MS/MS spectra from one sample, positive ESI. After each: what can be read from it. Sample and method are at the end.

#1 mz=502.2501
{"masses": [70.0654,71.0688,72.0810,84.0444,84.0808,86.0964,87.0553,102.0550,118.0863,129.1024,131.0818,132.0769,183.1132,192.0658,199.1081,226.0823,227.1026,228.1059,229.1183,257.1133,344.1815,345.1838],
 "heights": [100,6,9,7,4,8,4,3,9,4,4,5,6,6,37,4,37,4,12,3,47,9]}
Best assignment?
Likely formula C21H35N5O9 ([M+H]+, ion C21H36N5O9+). Likely class: Polypeptides. (p = 0.77). RT 1.1 min.
Peaks: m/z 70.0654 C4H8N+; m/z 72.0810 C4H10N+; m/z 84.0444 C4H6NO+; m/z 86.0964 C5H12N+; m/z 87.0553 C3H7N2O+; m/z 118.0863 C5H12NO2+; m/z 131.0818 C5H11N2O2+; m/z 132.0769 C4H10N3O2+; m/z 183.1132 C9H15N2O2+; m/z 192.0658 C10H10NO3+; m/z 199.1081 C9H15N2O3+; m/z 227.1026 C10H15N2O4+; m/z 229.1183 C10H17N2O4+; m/z 344.1815 C15H26N3O6+ (loss of C6H10N2O3)

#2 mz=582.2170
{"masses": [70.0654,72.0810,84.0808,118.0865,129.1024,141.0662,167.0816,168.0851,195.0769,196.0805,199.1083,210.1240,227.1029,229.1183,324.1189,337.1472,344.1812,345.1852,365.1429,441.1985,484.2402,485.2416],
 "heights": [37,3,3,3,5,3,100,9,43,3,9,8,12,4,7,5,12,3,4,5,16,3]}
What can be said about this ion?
Likely formula C21H36N5O12P ([M+H]+, ion C21H37N5O12P+). (p = 0.89). RT 1.1 min.
Peaks: m/z 70.0654 C4H8N+; m/z 129.1024 C6H13N2O+; m/z 167.0816 C8H11N2O2+; m/z 195.0769 C9H11N2O3+; m/z 199.1083 C9H15N2O3+; m/z 210.1240 C10H16N3O2+; m/z 227.1029 C10H15N2O4+; m/z 324.1189 C14H18N3O6+; m/z 344.1812 C15H26N3O6+; m/z 441.1985 C19H29N4O8+ (loss of C2H8NO4P); m/z 484.2402 C21H34N5O8+ (loss of H3PO4)

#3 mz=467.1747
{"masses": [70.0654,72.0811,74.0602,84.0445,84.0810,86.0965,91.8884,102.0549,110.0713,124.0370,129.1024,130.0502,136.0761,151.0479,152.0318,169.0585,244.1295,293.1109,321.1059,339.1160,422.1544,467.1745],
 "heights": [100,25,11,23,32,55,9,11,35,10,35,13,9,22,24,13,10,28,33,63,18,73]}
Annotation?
Candidate ion formulas, none certain: C18H28N4NaO9+, score 0.34. Precursor loses CH3NO to 422.1544. By mass alone: 136.0761 C8H10NO+, 130.0502 C5H8NO3+, 129.1024 C6H13N2O+, 110.0713 C5H8N3+, 102.0549 C4H8NO2+, 86.0965 C5H12N+, 84.0810 C5H10N+, 84.0445 C4H6NO+, 74.0602 C3H8NO+, 72.0811 C4H10N+, 70.0654 C4H8N+. Commonly read as 110.0713 (histidine immonium), 86.0965 (leucine or isoleucine immonium), 84.0810 (lysine or pipecolate immonium), though other structures fit. RT 2.1 min.

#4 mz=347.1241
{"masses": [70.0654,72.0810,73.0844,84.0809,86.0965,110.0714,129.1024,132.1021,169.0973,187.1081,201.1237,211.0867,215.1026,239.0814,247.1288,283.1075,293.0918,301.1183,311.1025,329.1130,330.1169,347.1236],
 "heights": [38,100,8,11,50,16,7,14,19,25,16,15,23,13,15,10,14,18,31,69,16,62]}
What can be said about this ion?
Best ion formula, uncertain: C17H19N2O6+. The call may need more than this one scan. (p = 0.52). RT 2.3 min.
Peaks: m/z 70.0654 C4H8N+; m/z 72.0810 C4H10N+; m/z 84.0809 C5H10N+; m/z 86.0965 C5H12N+; m/z 129.1024 C6H13N2O+; m/z 169.0973 C8H13N2O2+ (loss of C9H6O4); m/z 211.0867 C13H11N2O+ (loss of C4H8O5); m/z 215.1026 C9H15N2O4+ (loss of C8H4O2); m/z 239.0814 C14H11N2O2+ (loss of C3H8O4); m/z 283.1075 C16H15N2O3+ (loss of CH2O2 + H2O); m/z 293.0918 C17H13N2O3+ (loss of 3 H2O); m/z 301.1183 C16H17N2O4+ (loss of CH2O2); m/z 311.1025 C17H15N2O4+ (loss of 2 H2O); m/z 329.1130 C17H17N2O5+ (loss of H2O); m/z 347.1236 precursor

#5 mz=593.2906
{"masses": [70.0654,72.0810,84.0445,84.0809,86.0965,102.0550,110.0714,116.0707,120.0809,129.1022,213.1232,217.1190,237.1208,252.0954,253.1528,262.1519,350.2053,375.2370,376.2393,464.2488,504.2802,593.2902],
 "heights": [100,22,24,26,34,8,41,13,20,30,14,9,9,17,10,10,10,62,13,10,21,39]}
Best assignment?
Candidate ion formulas, none certain: C25H42N6NaO9+, score 0.19. Precursor loses C5H7NO3 to 464.2488. By mass alone: 129.1022 C6H13N2O+, 120.0809 C8H10N+, 116.0707 C5H10NO2+, 110.0714 C5H8N3+, 102.0550 C4H8NO2+, 86.0965 C5H12N+, 84.0809 C5H10N+, 84.0445 C4H6NO+, 72.0810 C4H10N+, 70.0654 C4H8N+. Commonly read as 120.0809 (phenylalanine immonium), 110.0714 (histidine immonium), 86.0965 (leucine or isoleucine immonium), though other structures fit. RT 2.2 min.

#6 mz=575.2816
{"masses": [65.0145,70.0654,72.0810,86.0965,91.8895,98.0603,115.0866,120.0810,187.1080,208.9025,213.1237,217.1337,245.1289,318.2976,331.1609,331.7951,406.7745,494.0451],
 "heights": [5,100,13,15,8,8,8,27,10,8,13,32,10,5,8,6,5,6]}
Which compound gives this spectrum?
[M+H]+ of C27H38N6O8; a weak lead is NC(=O)CCC(NC(=O)C1CCCN1C(=O)C1CCCN1C(=O)C(N)Cc1ccccc1)C(=O)NC(CO)C(=O)O or something close to it. Likely class: Polypeptides. (p = 0.53). RT 1.8 min.
Peaks: m/z 70.0654 C4H8N+; m/z 72.0810 C4H10N+; m/z 86.0965 C5H12N+; m/z 98.0603 C5H8NO+; m/z 115.0866 C5H11N2O+; m/z 120.0810 C8H10N+; m/z 187.1080 C8H15N2O3+; m/z 213.1237 C10H17N2O3+; m/z 217.1337 C13H17N2O+; m/z 245.1289 C14H17N2O2+; m/z 331.1609 C13H23N4O6+
Ranked candidates for C27H38N6O8 [M+H]+: NC(=O)CCC(NC(=O)C1CCCN1C(=O)C1CCCN1C(=O)C(N)Cc1ccccc1)C(=O)NC(CO)C(=O)O (53%); not listed (47%)

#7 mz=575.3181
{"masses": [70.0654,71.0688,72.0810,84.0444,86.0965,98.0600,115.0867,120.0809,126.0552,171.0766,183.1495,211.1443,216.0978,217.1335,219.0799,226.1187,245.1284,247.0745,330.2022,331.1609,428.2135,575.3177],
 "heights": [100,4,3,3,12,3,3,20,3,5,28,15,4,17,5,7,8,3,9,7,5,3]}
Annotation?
Best ion formula, uncertain: C26H44N6NaO7+. Another ion of the same compound would help confirm this. (p = 0.70). RT 2.4 min.
Peaks: m/z 70.0654 C4H8N+; m/z 86.0965 C5H12N+; m/z 120.0809 C8H10N+; m/z 171.0766 C7H11N2O3+; m/z 183.1495 C10H19N2O+; m/z 211.1443 C11H19N2O2+; m/z 217.1335 C13H17N2O+; m/z 219.0799 C16H11O+; m/z 226.1187 C10H16N3O3+; m/z 245.1284 C14H17N2O2+; m/z 330.2022 C15H28N3O5+; m/z 331.1609 C13H23N4O6+; m/z 428.2135 C18H30N5O7+ (loss of C8H14NNa); m/z 575.3177 precursor

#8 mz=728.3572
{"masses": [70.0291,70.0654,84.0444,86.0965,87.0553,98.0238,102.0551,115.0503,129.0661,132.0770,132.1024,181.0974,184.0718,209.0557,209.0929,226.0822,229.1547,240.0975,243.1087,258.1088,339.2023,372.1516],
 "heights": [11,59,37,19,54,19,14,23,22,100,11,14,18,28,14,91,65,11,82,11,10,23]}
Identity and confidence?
Likely formula C30H49N9O12 ([M+H]+, ion C30H50N9O12+). (p = 0.76). RT 1.9 min.
Peaks: m/z 70.0291 C3H4NO+; m/z 70.0654 C4H8N+; m/z 84.0444 C4H6NO+; m/z 86.0965 C5H12N+; m/z 87.0553 C3H7N2O+; m/z 98.0238 C4H4NO2+; m/z 102.0551 C4H8NO2+; m/z 115.0503 C4H7N2O2+; m/z 129.0661 C5H9N2O2+; m/z 132.0770 C4H10N3O2+; m/z 132.1024 C6H14NO2+; m/z 181.0974 C9H13N2O2+; m/z 184.0718 C7H10N3O3+; m/z 209.0557 C9H9N2O4+; m/z 209.0929 C10H13N2O3+; m/z 226.0822 C9H12N3O4+; m/z 229.1547 C11H21N2O3+; m/z 240.0975 C10H14N3O4+; m/z 243.1087 C9H15N4O4+; m/z 258.1088 C10H16N3O5+

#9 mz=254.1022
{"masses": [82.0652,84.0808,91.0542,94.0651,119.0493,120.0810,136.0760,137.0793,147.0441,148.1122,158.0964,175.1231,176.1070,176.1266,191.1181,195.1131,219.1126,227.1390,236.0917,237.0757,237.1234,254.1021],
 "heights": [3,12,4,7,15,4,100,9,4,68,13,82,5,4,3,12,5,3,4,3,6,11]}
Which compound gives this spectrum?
Likely formula C12H15NO5 ([M+H]+, ion C12H16NO5+). (p = 0.73). RT 0.7 min.
Peaks: m/z 84.0808 C5H10N+ (loss of C7H6O5); m/z 91.0542 C7H7+ (loss of C5H9NO5); m/z 94.0651 C6H8N+ (loss of C6H8O5); m/z 119.0493 C8H7O+ (loss of C4H9NO4); m/z 136.0760 C8H10NO+ (loss of C4H6O4); m/z 147.0441 C9H7O2+ (loss of C3H9NO3); m/z 148.1122 C10H14N+ (loss of C2H2O5); m/z 158.0964 C11H12N+ (loss of CH4O5); m/z 176.1070 C11H14NO+ (loss of CH2O4); m/z 236.0917 C12H14NO4+ (loss of H2O); m/z 254.1021 precursor
Ranked candidates for C12H15NO5 [M+H]+: N-Lactoyl-tyrosine (N-Lac-Tyr), CC(O)C(=O)NC(Cc1ccc(O)cc1)C(=O)O (9%); COCC(=O)NC(Cc1ccc(O)cc1)C(=O)O (6%); not listed (85%)

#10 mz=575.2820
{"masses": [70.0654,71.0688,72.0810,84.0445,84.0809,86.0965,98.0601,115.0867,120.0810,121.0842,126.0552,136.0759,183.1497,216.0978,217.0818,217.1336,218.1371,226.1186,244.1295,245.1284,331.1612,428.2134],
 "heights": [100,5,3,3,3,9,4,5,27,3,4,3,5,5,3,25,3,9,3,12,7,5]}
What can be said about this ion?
[M+H]+ of C27H38N6O8; a weak lead is NC(=O)CCC(NC(=O)C1CCCN1C(=O)C1CCCN1C(=O)C(N)Cc1ccccc1)C(=O)NC(CO)C(=O)O or something close to it. Likely class: Polypeptides. (p = 0.65). RT 2.4 min.
Peaks: m/z 70.0654 C4H8N+; m/z 86.0965 C5H12N+; m/z 98.0601 C5H8NO+; m/z 115.0867 C5H11N2O+; m/z 120.0810 C8H10N+; m/z 183.1497 C10H19N2O+; m/z 216.0978 C8H14N3O4+; m/z 217.1336 C13H17N2O+; m/z 226.1186 C10H16N3O3+; m/z 245.1284 C14H17N2O2+; m/z 331.1612 C13H23N4O6+; m/z 428.2134 C18H30N5O7+ (loss of C9H9NO)
Ranked candidates for C27H38N6O8 [M+H]+: NC(=O)CCC(NC(=O)C1CCCN1C(=O)C1CCCN1C(=O)C(N)Cc1ccccc1)C(=O)NC(CO)C(=O)O (65%); not listed (35%)

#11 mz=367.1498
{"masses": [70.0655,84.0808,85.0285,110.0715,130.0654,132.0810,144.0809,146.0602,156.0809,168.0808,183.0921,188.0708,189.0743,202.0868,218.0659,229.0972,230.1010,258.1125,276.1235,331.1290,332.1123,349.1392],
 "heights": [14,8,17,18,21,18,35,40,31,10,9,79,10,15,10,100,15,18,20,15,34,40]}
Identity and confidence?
[M+H]+ of C17H22N2O7; best candidate, uncertain: 1-beta-D-Glucopyranosyl-L-tryptophan, NC(Cc1cn(C2OC(CO)C(O)C(O)C2O)c2ccccc12)C(=O)O. Likely class: Nucleoside and nucleotide analogues. (p = 0.68). RT 1.1 min.
Peaks: m/z 70.0655 C4H8N+; m/z 84.0808 C5H10N+; m/z 85.0285 C4H5O2+; m/z 130.0654 C9H8N+; m/z 132.0810 C9H10N+; m/z 144.0809 C10H10N+; m/z 146.0602 C9H8NO+; m/z 156.0809 C11H10N+; m/z 168.0808 C12H10N+ (loss of C5H13NO7); m/z 183.0921 C12H11N2+ (loss of C5H12O7); m/z 188.0708 C11H10NO2+ (loss of C6H13NO5); m/z 202.0868 C12H12NO2+ (loss of C5H11NO5); m/z 218.0659 C8H12NO6+ (loss of C9H11NO); m/z 229.0972 C13H13N2O2+ (loss of C4H10O5); m/z 258.1125 C15H16NO3+ (loss of C2H7NO4); m/z 276.1235 C15H18NO4+ (loss of C2H5NO3); m/z 331.1290 C17H19N2O5+ (loss of 2 H2O); m/z 332.1123 C17H18NO6+ (loss of H2O + NH3); m/z 349.1392 C17H21N2O6+ (loss of H2O)
Ranked candidates for C17H22N2O7 [M+H]+: 1-beta-D-Glucopyranosyl-L-tryptophan, NC(Cc1cn(C2OC(CO)C(O)C(O)C2O)c2ccccc12)C(=O)O (68%); Tryptophan 2-C-mannoside, NC(Cc1c(C2OC(CO)C(O)C(O)C2O)[nH]c2ccccc12)C(=O)O (9%); not listed (23%)

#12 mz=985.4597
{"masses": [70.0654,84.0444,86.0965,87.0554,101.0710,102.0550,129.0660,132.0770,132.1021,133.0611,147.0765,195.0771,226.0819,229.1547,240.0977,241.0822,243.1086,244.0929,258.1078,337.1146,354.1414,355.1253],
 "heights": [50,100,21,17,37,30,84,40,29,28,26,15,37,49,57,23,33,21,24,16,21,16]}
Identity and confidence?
By mass alone: 147.0765 C5H11N2O3+, 132.1021 C6H14NO2+, 129.0660 C5H9N2O2+, 102.0550 C4H8NO2+, 101.0710 C4H9N2O+, 87.0554 C3H7N2O+, 86.0965 C5H12N+, 84.0444 C4H6NO+, 70.0654 C4H8N+. Commonly read as 84.0444 (glutamate or glutamine fragment), 70.0654 (proline immonium), though other structures fit. RT 2.1 min.

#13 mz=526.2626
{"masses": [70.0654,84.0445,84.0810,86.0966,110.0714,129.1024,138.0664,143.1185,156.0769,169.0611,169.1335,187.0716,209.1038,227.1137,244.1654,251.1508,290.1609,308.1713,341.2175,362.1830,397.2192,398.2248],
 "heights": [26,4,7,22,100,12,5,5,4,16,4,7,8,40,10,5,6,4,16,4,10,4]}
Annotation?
Likely formula C22H35N7O8 ([M+H]+, ion C22H36N7O8+). Likely class: Polypeptides. This scan alone may not settle the call. (p = 0.86). RT 0.8 min.
Peaks: m/z 70.0654 C4H8N+; m/z 84.0445 C4H6NO+; m/z 84.0810 C5H10N+; m/z 86.0966 C5H12N+; m/z 110.0714 C5H8N3+; m/z 129.1024 C6H13N2O+; m/z 138.0664 C6H8N3O+; m/z 143.1185 C7H15N2O+; m/z 156.0769 C6H10N3O2+; m/z 169.0611 C7H9N2O3+; m/z 169.1335 C9H17N2O+; m/z 187.0716 C7H11N2O4+; m/z 209.1038 C9H13N4O2+; m/z 244.1654 C11H22N3O3+; m/z 251.1508 C12H19N4O2+; m/z 362.1830 C17H24N5O4+ (loss of C5H12N2O4); m/z 397.2192 C17H29N6O5+ (loss of C5H7NO3)
Ranked candidates for C22H35N7O8 [M+H]+: CCC(C)C(NC(=O)CNC(=O)C(N)CCC(=O)O)C(=O)NC(Cc1cnc[nH]1)C(=O)NC(C)C(=O)O (in silico) (8%); CC(C)CC(NC(=O)CNC(=O)C(N)CCC(=O)O)C(=O)NC(Cc1cnc[nH]1)C(=O)NC(C)C(=O)O (4%); not listed (88%)

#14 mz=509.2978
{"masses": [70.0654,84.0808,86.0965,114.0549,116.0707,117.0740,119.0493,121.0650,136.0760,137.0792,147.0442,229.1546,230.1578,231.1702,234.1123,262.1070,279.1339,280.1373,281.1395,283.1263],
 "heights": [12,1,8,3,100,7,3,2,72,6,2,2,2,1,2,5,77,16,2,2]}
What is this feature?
By mass alone: 136.0760 C8H10NO+, 116.0707 C5H10NO2+, 86.0965 C5H12N+, 70.0654 C4H8N+. Commonly read as 136.0760 (tyrosine immonium), though other structures fit. RT 0.7 min.

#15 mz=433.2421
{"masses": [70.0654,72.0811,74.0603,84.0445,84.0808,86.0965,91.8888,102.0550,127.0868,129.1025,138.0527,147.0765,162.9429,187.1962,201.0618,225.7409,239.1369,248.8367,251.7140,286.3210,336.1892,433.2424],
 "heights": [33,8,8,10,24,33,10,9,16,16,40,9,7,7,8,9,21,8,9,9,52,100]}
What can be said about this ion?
Likely formula C20H34N4O5 ([M+Na]+, ion C20H34N4NaO5+). (p = 0.89). RT 1.6 min.
Peaks: m/z 70.0654 C4H8N+; m/z 72.0811 C4H10N+; m/z 74.0603 C3H8NO+; m/z 84.0445 C4H6NO+; m/z 84.0808 C5H10N+; m/z 86.0965 C5H12N+; m/z 102.0550 C4H8NO2+; m/z 127.0868 C6H11N2O+; m/z 129.1025 C6H13N2O+; m/z 138.0527 C5H9NNaO2+; m/z 147.0765 C5H11N2O3+; m/z 201.0618 C6H9N4O4+; m/z 239.1369 C10H20N2NaO3+ (loss of C10H14N2O2); m/z 336.1892 C15H27N3NaO4+ (loss of C5H7NO); m/z 433.2424 precursor
Ranked candidates for C20H34N4O5 [M+Na]+: CC(C)C(N)C(=O)NC(C(=O)N1CCCC1C(=O)N1CCCC1C(=O)O)C(C)C (34%); not listed (66%)

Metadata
Source: Lactobacillus gasseri
Mass spectrometer: Q Exactive
Preparation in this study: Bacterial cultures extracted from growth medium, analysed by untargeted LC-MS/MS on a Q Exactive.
This injection: treatment: bile acids added; material: bacterial culture; time: 72 h; strain: G000014425 | Lactobacillus gasseri MV-22
Study: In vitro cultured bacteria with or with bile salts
Tags: Bile acids, Mono-culture
Repository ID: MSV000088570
